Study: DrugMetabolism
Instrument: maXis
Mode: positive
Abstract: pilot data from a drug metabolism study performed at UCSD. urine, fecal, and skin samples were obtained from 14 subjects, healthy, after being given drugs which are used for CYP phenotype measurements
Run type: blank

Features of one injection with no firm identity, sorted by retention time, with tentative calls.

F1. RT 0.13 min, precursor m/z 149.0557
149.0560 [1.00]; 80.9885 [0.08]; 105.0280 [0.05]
Ion formula probably C7H10NaO2+. A better scan would help confirm this.

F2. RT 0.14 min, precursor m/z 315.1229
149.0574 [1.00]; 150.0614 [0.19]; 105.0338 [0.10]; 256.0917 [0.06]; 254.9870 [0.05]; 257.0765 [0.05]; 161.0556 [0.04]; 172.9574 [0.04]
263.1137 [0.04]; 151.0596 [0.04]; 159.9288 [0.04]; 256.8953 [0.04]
Likely Diethylene glycol dibenzoate, O=C(OCCOCCOC(=O)c1ccccc1)c1ccccc1 (C18H18O5, [M+H]+). A better scan would help confirm this.
Possible structures for C18H18O5 [M+H]+ (probability): Diethylene glycol dibenzoate, O=C(OCCOCCOC(=O)c1ccccc1)c1ccccc1: 83%; other: 17%
Peak assignments: 149.0574: C9H9O2+ (*CCOC(=O)c1ccccc1); 105.0338: C7H5O+ benzoyl

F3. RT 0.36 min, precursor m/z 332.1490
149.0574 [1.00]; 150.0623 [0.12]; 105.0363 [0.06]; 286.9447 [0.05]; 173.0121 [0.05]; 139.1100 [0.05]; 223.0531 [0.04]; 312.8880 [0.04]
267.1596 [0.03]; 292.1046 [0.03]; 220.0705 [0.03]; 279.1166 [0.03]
Ion formula probably C18H22NO5+. Another ion of the same compound would help confirm this.
Peak assignments: 149.0574: C9H9O2+ (loss of C9H13NO3); 139.1100: C9H15O+ (loss of C9H7NO4)

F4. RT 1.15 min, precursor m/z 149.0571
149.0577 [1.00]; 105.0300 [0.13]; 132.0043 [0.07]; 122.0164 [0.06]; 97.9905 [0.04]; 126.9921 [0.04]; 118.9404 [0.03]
Ion formula probably C7H10NaO2+. A better scan would help confirm this.

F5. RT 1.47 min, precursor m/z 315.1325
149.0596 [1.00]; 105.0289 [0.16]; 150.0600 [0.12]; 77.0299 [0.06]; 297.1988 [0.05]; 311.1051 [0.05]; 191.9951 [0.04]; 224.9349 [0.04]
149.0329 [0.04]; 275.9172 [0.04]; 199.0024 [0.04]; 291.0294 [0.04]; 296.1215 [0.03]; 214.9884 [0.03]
Formula candidates: C17H19N2O4+, score 0.35. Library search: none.

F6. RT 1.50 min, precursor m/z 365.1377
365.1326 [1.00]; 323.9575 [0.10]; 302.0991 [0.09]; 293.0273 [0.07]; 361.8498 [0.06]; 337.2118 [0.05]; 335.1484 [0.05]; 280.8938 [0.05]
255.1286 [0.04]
Ion formula probably C20H22NaO5+. Another ion of the same compound would help confirm this.

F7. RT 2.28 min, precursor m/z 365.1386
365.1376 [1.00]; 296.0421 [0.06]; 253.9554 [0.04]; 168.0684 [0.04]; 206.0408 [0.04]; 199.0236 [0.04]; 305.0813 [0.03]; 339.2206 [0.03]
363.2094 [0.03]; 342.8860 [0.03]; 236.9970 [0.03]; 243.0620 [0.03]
Ion formula probably C20H22NaO5+. Another ion of the same compound would help confirm this.

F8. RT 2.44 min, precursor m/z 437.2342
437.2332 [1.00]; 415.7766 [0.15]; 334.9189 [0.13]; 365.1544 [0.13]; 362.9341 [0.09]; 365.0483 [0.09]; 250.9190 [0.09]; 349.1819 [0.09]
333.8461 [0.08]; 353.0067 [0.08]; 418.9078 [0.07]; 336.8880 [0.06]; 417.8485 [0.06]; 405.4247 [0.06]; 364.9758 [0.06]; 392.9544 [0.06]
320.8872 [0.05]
The ion is C18H38NaO10+. Another ion of the same compound would help confirm this.

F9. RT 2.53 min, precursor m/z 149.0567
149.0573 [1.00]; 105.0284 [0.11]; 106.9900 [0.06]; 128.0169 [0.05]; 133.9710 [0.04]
Ion formula probably C7H10NaO2+. A better scan would help confirm this.

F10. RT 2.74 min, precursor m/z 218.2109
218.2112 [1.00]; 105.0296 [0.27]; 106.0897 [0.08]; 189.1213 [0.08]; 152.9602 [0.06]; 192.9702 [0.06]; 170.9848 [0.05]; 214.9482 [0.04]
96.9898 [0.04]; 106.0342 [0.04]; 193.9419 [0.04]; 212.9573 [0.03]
Ion formula probably C12H28NO2+. A better scan would help confirm this.

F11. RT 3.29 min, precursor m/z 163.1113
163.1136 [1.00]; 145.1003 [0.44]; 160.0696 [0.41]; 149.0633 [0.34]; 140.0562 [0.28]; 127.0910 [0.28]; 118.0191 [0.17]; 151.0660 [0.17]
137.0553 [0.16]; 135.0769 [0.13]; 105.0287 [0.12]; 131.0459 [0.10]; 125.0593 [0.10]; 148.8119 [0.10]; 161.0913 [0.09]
Precursor loses H2O to 145.1003, 2 H2O to 127.0910. Formula: undetermined. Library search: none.

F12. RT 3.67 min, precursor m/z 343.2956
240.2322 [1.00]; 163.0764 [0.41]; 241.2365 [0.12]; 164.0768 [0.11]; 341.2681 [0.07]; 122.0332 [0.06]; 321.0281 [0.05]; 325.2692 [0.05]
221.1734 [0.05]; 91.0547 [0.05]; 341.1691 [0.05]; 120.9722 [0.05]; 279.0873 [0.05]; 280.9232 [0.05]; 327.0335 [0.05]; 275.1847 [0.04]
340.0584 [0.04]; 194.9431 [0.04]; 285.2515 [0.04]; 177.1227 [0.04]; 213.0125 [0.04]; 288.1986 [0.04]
Ion formula probably C19H39N2O3+. A better scan would help confirm this.
Peak assignments: 285.2515: C16H33N2O2+ (loss of C3H6O); 240.2322: C15H30NO+ (loss of C4H9NO2); 91.0547: C7H7+

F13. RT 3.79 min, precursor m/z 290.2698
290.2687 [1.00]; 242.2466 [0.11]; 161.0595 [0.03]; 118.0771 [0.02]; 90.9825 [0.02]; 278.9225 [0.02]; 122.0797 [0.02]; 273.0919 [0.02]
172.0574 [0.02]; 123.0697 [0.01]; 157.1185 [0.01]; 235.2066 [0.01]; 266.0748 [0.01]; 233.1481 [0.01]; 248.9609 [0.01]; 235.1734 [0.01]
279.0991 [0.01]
Ion formula probably C16H36NO3+. A better scan would help confirm this.

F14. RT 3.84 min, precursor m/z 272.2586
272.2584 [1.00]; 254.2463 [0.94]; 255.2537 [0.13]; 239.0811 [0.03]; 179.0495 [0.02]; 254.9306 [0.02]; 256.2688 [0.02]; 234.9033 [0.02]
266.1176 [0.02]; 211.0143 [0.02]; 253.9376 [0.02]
The ion is C16H34NO2+. A better scan would help confirm this.
Possible structures for C16H33NO2 [M+H]+ (probability): 3-dehydrohexadecasphinganine, CCCCCCCCCCCCCC(=O)C(N)CO: 7%; other: 93%
Peak assignments: 272.2584: C16H34NO2+ precursor; 254.2463: C16H32NO+ (loss of H2O)

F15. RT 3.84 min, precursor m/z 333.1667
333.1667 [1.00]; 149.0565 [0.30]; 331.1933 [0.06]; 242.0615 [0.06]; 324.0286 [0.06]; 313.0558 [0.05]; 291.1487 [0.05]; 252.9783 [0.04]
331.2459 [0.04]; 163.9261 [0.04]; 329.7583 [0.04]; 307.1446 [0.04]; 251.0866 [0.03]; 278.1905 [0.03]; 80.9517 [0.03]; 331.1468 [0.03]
Ion formula probably C17H26NaO5+. Another ion of the same compound would help confirm this.

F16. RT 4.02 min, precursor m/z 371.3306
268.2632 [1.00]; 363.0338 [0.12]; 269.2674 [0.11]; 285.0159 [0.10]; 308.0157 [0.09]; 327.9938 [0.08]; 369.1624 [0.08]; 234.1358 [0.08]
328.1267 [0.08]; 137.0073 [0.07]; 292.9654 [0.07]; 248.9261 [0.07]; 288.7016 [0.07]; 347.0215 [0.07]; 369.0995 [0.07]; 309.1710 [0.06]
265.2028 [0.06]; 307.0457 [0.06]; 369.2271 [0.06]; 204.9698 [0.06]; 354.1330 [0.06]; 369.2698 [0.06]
Ion formula probably C21H43N2O3+. A better scan would help confirm this.
Peak assignments: 268.2632: C17H34NO+ (loss of C4H9NO2)

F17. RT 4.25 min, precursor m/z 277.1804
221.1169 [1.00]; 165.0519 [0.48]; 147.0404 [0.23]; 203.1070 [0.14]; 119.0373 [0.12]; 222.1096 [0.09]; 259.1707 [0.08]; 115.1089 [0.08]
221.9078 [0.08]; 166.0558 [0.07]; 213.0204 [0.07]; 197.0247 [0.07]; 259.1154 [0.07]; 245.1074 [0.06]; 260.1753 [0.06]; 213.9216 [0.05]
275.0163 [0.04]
Tentatively 3,5-Di-tert-butyl-4-hydroxycinnamic acid, (E)-, CC(C)(C)c1cc(C=CC(=O)O)cc(C(C)(C)C)c1O (C17H24O3, [M+H]+). Class: Cinnamic acids and derivatives. A better scan would help confirm this.
Possible structures for C17H24O3 [M+H]+ (probability): 3,5-Di-tert-butyl-4-hydroxycinnamic acid, (E)-, CC(C)(C)c1cc(C=CC(=O)O)cc(C(C)(C)C)c1O: 65%; 6,8-ditert-butyl-2-hydroxy-2,3-dihydrochromen-4-one, CC(C)(C)c1cc2c(c(C(C)(C)C)c1)OC(O)CC2=O: 4%; other: 31%
Peak assignments: 259.1707: C17H23O2+ (loss of H2O); 221.1169: C13H17O3+ (loss of C4H8); 203.1070: C13H15O2+ (loss of C4H10O)

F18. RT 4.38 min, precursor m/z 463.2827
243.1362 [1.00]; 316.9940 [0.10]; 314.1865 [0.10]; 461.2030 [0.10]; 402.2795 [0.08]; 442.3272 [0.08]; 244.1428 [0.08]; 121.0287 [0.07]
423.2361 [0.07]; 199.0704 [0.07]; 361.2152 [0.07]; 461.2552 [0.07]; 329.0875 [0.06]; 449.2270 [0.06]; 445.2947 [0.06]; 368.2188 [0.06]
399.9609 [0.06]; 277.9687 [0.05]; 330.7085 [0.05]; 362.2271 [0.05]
Ion formula probably C23H44O7P+. Another ion of the same compound would help confirm this.
Peak assignments: 361.2152: C18H34O5P+ (loss of C5H10O2); 199.0704: C6H16O5P+; 121.0287: C7H5O2+

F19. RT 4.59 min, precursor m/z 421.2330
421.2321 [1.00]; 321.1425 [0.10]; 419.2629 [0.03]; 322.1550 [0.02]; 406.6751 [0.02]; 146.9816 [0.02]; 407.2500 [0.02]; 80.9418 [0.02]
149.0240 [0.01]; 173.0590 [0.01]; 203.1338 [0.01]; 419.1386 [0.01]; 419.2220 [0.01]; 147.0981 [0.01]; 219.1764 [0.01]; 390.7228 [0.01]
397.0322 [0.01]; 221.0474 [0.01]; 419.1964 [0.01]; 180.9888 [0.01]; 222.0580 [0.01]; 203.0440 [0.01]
Tentatively Tri(butoxyethyl)phosphate, CCCCOCCOP(=O)(OCCOCCCC)OCCOCCCC (C18H39O7P, [M+Na]+).

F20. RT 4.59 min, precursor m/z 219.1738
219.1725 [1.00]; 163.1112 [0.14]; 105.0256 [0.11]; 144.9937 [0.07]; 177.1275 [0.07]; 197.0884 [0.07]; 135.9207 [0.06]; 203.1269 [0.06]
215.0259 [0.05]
Ion formula probably C15H23O+.

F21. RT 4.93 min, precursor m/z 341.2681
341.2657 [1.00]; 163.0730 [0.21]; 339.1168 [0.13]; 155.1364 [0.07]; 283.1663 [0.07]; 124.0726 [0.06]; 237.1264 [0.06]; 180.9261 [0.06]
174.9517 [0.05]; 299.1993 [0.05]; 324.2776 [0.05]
The ion is C18H38NaO4+. Another ion of the same compound would help confirm this.

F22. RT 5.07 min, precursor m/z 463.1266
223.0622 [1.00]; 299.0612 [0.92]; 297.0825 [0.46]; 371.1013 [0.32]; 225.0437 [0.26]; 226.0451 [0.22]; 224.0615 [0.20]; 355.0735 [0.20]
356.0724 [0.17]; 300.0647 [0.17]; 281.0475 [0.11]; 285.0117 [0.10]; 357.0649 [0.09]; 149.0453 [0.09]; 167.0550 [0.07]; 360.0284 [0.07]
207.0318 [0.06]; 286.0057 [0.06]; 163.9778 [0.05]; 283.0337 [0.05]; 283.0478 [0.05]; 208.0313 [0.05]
Formula: undetermined. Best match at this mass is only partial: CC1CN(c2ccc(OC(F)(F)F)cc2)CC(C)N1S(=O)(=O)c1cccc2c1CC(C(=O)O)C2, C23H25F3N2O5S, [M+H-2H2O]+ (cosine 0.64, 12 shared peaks).
